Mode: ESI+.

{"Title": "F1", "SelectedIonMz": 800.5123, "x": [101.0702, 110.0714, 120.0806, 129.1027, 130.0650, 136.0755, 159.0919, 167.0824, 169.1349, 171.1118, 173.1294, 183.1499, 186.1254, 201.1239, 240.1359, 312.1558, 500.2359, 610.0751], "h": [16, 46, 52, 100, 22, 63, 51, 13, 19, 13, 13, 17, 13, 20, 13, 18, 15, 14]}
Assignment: By mass alone: 130.0650 C9H8N+, 101.0702 C4H9N2O+. Possible markers: 130.0650 (indole methylene). Observed at 6.7 min.

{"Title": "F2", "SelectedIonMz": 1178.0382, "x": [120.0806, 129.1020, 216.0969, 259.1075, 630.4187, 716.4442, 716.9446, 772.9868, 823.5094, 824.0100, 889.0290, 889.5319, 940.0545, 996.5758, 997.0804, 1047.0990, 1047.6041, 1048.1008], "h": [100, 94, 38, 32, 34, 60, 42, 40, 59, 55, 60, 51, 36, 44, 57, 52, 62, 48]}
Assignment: No annotation. Observed at 6.6 min.

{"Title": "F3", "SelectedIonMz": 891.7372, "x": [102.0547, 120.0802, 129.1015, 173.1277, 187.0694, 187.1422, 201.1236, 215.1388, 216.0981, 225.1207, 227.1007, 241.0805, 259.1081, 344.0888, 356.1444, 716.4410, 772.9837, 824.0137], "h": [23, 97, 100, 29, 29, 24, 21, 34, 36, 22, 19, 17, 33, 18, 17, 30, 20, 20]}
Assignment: By mass alone: 102.0547 C4H8NO2+. Observed at 6.6 min.

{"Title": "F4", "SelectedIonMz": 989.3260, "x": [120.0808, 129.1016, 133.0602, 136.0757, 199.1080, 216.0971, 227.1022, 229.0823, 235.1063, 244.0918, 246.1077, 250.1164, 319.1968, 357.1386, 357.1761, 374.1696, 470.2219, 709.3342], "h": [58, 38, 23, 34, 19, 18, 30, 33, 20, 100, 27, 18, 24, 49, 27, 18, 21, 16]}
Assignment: No annotation. Observed at 7.0 min.

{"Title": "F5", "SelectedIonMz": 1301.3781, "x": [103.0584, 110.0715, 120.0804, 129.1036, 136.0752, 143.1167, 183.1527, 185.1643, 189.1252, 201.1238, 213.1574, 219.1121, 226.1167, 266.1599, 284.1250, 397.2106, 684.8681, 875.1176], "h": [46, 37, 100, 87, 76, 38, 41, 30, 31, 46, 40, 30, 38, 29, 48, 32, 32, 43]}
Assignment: Unassigned. Observed at 6.7 min.

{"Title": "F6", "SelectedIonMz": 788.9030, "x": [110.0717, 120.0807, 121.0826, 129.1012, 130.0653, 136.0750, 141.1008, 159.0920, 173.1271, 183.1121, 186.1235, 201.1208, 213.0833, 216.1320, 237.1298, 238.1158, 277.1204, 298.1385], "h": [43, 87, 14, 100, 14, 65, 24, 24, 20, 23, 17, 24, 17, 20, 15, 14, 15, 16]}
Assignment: By mass alone: 130.0653 C9H8N+. Observed at 6.9 min.

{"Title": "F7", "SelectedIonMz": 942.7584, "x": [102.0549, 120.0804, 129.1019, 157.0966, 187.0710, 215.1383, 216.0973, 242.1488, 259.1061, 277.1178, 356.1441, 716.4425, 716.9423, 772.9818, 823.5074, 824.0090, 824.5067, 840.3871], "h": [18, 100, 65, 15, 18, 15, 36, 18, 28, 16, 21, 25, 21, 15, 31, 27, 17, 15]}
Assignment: By mass alone: 102.0549 C4H8NO2+. Observed at 6.6 min.

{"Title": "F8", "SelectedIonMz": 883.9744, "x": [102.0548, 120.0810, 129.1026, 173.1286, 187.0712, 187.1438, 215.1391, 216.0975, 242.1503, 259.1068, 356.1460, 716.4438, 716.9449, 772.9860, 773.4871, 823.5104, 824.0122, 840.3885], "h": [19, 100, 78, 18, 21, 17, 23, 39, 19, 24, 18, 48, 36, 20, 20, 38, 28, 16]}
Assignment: By mass alone: 102.0548 C4H8NO2+. Observed at 6.6 min.

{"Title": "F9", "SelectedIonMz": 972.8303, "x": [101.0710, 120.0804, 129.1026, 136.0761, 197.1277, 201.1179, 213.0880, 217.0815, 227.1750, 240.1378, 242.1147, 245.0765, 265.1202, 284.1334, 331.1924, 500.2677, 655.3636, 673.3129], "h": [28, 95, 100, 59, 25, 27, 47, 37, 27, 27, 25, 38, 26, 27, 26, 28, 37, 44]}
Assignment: By mass alone: 136.0761 C8H10NO+, 101.0710 C4H9N2O+. Possible markers: 136.0761 (tyrosine immonium). Observed at 6.6 min.

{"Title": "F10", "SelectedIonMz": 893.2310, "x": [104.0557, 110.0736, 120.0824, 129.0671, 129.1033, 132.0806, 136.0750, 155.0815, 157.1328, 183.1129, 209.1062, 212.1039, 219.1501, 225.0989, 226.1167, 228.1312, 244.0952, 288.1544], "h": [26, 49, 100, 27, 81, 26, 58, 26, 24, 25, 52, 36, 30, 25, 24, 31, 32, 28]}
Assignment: By mass alone: 132.0806 C9H10N+. Observed at 7.0 min.

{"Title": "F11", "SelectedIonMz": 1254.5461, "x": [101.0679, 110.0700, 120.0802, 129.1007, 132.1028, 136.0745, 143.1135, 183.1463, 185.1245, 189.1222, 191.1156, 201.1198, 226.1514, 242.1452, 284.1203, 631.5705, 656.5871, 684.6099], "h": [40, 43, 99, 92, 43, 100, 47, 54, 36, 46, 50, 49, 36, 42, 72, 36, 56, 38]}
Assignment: By mass alone: 132.1028 C6H14NO2+. Observed at 6.8 min.

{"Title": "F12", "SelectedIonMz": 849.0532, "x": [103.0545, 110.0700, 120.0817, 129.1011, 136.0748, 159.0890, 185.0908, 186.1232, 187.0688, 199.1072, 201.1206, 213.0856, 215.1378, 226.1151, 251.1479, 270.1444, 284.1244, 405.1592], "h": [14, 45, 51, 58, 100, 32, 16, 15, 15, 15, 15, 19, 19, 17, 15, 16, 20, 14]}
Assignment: By mass alone: 103.0545 C8H7+. Observed at 6.9 min.

{"Title": "F13", "SelectedIonMz": 260.1670, "x": [95.0850, 98.0974, 115.0525, 116.0525, 141.0695, 156.1741, 157.1746, 160.9404, 163.9644, 178.9530, 180.0769, 180.1783, 213.1281, 214.1619, 215.1638, 220.8639, 224.8223, 260.1678], "h": [10, 10, 12, 18, 11, 100, 10, 13, 12, 10, 10, 10, 12, 27, 11, 10, 9, 29], "annotation": ["C7H11+", "C6H12N+", "", "C5H10NS+", "", "C10H22N+", "", "", "", "", "", "", "", "C12H24NS+ loss of CH2O2", "", "", "", "precursor"]}
Assignment: Tentative composition C13H26NO2S+. Observed at 6.6 min.

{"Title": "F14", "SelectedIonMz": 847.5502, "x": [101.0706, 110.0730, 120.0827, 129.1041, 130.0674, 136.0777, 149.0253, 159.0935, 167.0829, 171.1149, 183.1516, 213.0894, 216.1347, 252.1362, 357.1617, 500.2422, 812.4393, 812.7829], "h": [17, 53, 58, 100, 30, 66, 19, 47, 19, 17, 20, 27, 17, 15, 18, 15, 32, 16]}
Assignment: By mass alone: 101.0706 C4H9N2O+. Observed at 6.7 min.

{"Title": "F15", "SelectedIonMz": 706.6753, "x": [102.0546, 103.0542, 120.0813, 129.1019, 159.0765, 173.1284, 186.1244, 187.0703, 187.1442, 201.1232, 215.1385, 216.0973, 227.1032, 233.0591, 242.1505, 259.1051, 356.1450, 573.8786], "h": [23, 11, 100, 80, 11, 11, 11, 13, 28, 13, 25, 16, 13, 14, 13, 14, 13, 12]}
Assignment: By mass alone: 103.0542 C8H7+, 102.0546 C4H8NO2+. Observed at 6.6 min.

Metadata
Species: Homo sapiens
Instrument: maXis
Material: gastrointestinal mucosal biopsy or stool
Method: aqueous extract, maXis
Dataset: Human dataset
